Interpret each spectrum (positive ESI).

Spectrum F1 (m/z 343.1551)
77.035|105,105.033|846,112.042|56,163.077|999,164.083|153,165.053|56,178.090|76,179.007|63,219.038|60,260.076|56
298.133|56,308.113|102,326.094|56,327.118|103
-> The ion is C20H23O5+. Retention 41 s.

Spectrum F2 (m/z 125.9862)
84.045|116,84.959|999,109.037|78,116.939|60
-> Likely inorganic or metal-containing ion. (p = 0.65). Retention 41 s.

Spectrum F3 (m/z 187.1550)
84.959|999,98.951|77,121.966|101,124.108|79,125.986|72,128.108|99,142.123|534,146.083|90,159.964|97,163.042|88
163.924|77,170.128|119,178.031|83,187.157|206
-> Mass differences fit NH3 to 170.128. By mass alone: 170.128 C8H16N3O+, 142.123 C8H16NO+. Retention 42 s.

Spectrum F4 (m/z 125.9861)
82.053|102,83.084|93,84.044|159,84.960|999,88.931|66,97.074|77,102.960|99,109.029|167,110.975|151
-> Likely inorganic or metal-containing ion. A better scan would help confirm this. (p = 0.78). Retention 42 s.

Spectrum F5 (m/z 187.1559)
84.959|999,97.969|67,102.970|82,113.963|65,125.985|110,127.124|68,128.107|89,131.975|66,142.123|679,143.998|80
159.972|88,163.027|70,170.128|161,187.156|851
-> Ion formula probably C8H19N4O+. This spectrum alone may not be enough to confirm it. Retention 43 s.

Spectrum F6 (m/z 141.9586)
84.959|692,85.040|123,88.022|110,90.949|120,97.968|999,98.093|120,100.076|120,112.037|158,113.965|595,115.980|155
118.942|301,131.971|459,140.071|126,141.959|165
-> Likely inorganic or metal-containing ion. (p = 0.80). Retention 44 s.

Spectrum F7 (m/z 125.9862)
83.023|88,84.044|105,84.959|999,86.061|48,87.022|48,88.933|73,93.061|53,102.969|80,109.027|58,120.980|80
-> Reads as calcium adduct ion (CaC3H4NO2+). (p = 0.65). Retention 44 s.

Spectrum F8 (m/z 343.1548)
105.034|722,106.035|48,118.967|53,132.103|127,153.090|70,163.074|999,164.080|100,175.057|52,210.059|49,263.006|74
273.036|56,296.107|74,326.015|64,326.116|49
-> The ion is C20H23O5+. Retention 44 s.

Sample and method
Source: Homo sapiens
Mass spectrometer: maXis
Study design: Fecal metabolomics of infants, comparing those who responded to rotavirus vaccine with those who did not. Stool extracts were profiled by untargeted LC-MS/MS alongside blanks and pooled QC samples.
Material: stool
Cesarean delivery: No
Treatment: antibiotic use: <1 month
Clinical group: rotavirus vaccine non-responder
Extract: 90% ethanol
Study: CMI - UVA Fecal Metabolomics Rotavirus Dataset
